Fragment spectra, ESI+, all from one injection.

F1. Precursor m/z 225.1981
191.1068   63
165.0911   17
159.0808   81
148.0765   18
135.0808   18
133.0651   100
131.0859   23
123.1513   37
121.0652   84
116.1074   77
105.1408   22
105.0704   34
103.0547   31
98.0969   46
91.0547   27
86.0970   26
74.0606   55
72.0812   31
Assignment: By mass alone: 98.0969 C6H12N+, 86.0970 C5H12N+, 74.0606 C3H8NO+, 72.0812 C4H10N+. Formula: undetermined. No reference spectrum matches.

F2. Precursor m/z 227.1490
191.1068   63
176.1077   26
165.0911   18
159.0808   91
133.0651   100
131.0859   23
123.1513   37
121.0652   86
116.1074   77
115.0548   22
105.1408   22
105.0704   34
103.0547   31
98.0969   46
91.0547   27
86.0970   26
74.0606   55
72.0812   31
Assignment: By mass alone: 98.0969 C6H12N+, 86.0970 C5H12N+, 74.0606 C3H8NO+, 72.0812 C4H10N+. Formula: undetermined. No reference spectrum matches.

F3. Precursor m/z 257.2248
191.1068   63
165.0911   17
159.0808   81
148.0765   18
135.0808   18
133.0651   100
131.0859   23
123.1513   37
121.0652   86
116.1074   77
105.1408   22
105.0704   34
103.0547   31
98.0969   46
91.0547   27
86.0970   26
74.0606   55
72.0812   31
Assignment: By mass alone: 131.0859 C10H11+, 98.0969 C6H12N+, 86.0970 C5H12N+, 74.0606 C3H8NO+. Formula: undetermined. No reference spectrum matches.
